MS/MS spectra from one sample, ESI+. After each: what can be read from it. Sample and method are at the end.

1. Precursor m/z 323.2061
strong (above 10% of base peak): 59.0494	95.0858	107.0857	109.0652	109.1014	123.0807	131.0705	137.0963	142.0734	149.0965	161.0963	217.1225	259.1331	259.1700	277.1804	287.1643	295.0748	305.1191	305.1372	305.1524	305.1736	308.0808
Likely formula C15H30O7 ([M+H]+, ion C15H31O7+). Likely class: Organooxygen compounds. This scan alone may not settle the call. (p = 0.91). Eluted at 15.0 min.
Annotated peaks: 59.0494 = C3H7O+; 95.0858 = C7H11+; 107.0857 = C8H11+; 109.0652 = C7H9O+; 109.1014 = C8H13+; 123.0807 = C8H11O+; 131.0705 = C6H11O3+; 137.0963 = C9H13O+; 149.0965 = C10H13O+; 161.0963 = C11H13O+
Ranked candidates for C15H30O7 [M+H]+: CC(O)COC(C)COC(C)COC(C)COC(C)C(=O)O (in silico), p=15%; CC(O)COC(C)COC(C)COC(C)COCCC(=O)O, p=3%; something else, p=82%

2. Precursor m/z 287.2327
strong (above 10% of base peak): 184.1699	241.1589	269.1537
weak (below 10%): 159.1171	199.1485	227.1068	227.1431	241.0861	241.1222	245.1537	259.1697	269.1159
Tentatively carboxymethyl-dimethyl-[3-(octanoylamino)propyl]azanium, CCCCCCCC(=O)NCCC[N+](C)(C)CC(=O)[O-] (C15H30N2O3, [M+H]+). Another ion of the same compound would help confirm this. (p = 0.58). Eluted at 15.5 min.
Annotated peaks: 159.1171 = C12H15+; 184.1699 = C11H22NO+

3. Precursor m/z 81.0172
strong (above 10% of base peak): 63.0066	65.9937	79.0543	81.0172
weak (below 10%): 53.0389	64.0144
Precursor loses H2O to 63.0066. Eluted at 15.1 min.

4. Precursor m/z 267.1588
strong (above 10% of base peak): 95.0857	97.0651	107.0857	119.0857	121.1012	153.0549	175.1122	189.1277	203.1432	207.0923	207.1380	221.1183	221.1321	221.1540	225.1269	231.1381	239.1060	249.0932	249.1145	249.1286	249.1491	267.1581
The ion is C15H23O4+. (p = 1.00). Eluted at 15.1 min.
Annotated peaks: 95.0857 = C7H11+; 97.0651 = C6H9O+; 107.0857 = C8H11+; 119.0857 = C9H11+; 121.1012 = C9H13+; 153.0549 = C8H9O3+; 175.1122 = C12H15O+; 189.1277 = C13H17O+; 203.1432 = C14H19O+; 207.1380 = C13H19O2+; 221.1183 = C13H17O3+; 221.1540 = C14H21O2+; 231.1381 = C15H19O2+; 249.1491 = C15H21O3+; 267.1581 = C15H23O4+ (precursor)

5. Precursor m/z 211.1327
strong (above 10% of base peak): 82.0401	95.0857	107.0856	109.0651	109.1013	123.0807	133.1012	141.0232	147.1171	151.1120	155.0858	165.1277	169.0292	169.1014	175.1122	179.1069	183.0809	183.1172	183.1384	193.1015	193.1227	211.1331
Precursor loses H2O to 193.1227, CH2O2 to 165.1277, C2H4O2 to 151.1120, CH2O2 + H2O to 147.1171. By mass alone: 165.1277 C11H17O+, 151.1120 C10H15O+, 147.1171 C11H15+, 133.1012 C10H13+, 123.0807 C8H11O+, 109.1013 C8H13+, 109.0651 C7H9O+, 107.0856 C8H11+, 95.0857 C7H11+. Eluted at 15.0 min.

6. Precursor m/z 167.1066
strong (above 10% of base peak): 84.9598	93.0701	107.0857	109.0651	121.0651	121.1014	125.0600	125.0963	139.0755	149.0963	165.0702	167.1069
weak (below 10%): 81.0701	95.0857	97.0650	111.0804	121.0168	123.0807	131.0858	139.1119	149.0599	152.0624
Likely formula C10H14O2 ([M+H]+, ion C10H15O2+). (p = 0.78). Eluted at 15.2 min.
Annotated peaks: 81.0701 = C6H9+; 93.0701 = C7H9+; 95.0857 = C7H11+; 97.0650 = C6H9O+; 107.0857 = C8H11+; 109.0651 = C7H9O+; 111.0804 = C7H11O+; 121.0651 = C8H9O+; 121.1014 = C9H13+; 123.0807 = C8H11O+; 125.0600 = C7H9O2+; 125.0963 = C8H13O+; 131.0858 = C10H11+; 139.0755 = C8H11O2+; 139.1119 = C9H15O+; 149.0963 = C10H13O+; 167.1069 = C10H15O2+ (precursor)

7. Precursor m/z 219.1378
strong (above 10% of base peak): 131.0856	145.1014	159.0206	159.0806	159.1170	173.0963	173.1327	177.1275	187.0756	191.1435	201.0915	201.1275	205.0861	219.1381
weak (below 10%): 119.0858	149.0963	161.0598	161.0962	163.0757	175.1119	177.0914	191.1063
The ion is C14H19O2+. (p = 1.00). Eluted at 15.2 min.
Annotated peaks: 119.0858 = C9H11+; 131.0856 = C10H11+; 145.1014 = C11H13+; 149.0963 = C10H13O+; 159.0806 = C11H11O+; 159.1170 = C12H15+; 161.0598 = C10H9O2+; 161.0962 = C11H13O+; 163.0757 = C10H11O2+; 173.0963 = C12H13O+; 173.1327 = C13H17+; 175.1119 = C12H15O+; 177.0914 = C11H13O2+; 177.1275 = C12H17O+; 191.1063 = C12H15O2+; 191.1435 = C13H19O+; 201.1275 = C14H17O+; 219.1381 = C14H19O2+ (precursor)

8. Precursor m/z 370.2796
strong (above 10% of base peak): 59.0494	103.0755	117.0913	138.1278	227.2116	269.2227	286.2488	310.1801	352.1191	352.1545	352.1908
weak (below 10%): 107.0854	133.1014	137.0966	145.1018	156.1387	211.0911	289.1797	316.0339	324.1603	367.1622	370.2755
Tentative composition C17H40NO7+. Eluted at 15.3 min.

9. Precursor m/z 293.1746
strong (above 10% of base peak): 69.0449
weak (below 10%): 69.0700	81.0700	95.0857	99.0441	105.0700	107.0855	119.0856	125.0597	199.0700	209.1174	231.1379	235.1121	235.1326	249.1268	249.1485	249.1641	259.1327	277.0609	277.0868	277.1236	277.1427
Tentative composition C17H25O4+. Much of the strong signal is not assigned to this ion. Eluted at 15.5 min.

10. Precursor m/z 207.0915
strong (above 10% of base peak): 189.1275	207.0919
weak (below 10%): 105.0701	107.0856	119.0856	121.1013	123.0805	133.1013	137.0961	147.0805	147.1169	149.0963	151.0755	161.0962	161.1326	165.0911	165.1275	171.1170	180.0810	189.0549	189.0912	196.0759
Tentative composition C14H11N2+. The call may need more than this one scan. Eluted at 15.0 min.

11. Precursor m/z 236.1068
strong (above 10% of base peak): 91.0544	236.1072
Tentative composition C16H14NO+. (p = 0.65). Eluted at 15.3 min.
Annotated peaks: 91.0544 = C7H7+; 236.1072 = C16H14NO+ (precursor)

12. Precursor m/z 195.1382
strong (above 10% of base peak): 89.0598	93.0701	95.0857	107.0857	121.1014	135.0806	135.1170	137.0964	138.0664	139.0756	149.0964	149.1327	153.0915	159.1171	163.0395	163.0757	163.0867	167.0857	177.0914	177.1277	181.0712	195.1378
Likely formula C12H18O2 ([M+H]+, ion C12H19O2+). (p = 0.88). Eluted at 15.0 min.
Annotated peaks: 93.0701 = C7H9+; 95.0857 = C7H11+; 107.0857 = C8H11+; 121.1014 = C9H13+; 135.0806 = C9H11O+; 135.1170 = C10H15+; 137.0964 = C9H13O+; 139.0756 = C8H11O2+; 149.0964 = C10H13O+; 149.1327 = C11H17+; 153.0915 = C9H13O2+; 159.1171 = C12H15+; 177.1277 = C12H17O+; 195.1378 = C12H19O2+ (precursor)

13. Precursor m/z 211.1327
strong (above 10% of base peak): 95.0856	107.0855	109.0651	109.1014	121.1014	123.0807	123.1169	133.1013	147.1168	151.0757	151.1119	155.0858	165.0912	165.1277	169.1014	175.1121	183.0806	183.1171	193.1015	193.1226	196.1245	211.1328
Precursor loses H2O to 193.1226, CH2O2 to 165.1277, C2H4O2 to 151.1119, CH2O2 + H2O to 147.1168. By mass alone: 165.1277 C11H17O+, 151.1119 C10H15O+, 147.1168 C11H15+, 133.1013 C10H13+, 123.1169 C9H15+, 123.0807 C8H11O+, 121.1014 C9H13+, 109.1014 C8H13+, 109.0651 C7H9O+, 107.0855 C8H11+, 95.0856 C7H11+. Eluted at 15.3 min.

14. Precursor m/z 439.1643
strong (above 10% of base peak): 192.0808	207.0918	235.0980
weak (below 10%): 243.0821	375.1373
Tentatively CC(O)CCc1nc(Cl)c(CO)n1Cc1ccc(-c2ccccc2-c2nn[nH]n2)cc1 or a related isomer (C22H23ClN6O2, [M+H]+). (p = 0.52). Eluted at 15.0 min.
Annotated peaks: 192.0808 = C14H10N+; 207.0918 = C14H11N2+; 235.0980 = C14H11N4+
Ranked candidates for C22H23ClN6O2 [M+H]+: CC(O)CCc1nc(Cl)c(CO)n1Cc1ccc(-c2ccccc2-c2nn[nH]n2)cc1, p=27%; CCCC(O)c1nc(Cl)c(CO)n1Cc1ccc(-c2ccccc2-c2nn[nH]n2)cc1, p=6%; something else, p=67%

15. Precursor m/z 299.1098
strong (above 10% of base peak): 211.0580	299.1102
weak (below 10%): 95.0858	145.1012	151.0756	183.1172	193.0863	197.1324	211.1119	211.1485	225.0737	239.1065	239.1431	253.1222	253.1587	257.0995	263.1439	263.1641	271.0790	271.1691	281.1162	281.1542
Likely calcium adduct ion: CaC12H23N2O2S+. (p = 0.52). Eluted at 15.2 min.

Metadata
Instrument: Q Exactive HF
Preparation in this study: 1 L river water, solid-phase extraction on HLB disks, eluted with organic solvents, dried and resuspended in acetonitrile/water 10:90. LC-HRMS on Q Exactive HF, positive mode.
Setting: river, Luxembourg monitoring
Method: LC-HRMS Q Exactive HF, positive mode
Extract: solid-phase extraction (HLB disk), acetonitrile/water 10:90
Material: river surface water
Data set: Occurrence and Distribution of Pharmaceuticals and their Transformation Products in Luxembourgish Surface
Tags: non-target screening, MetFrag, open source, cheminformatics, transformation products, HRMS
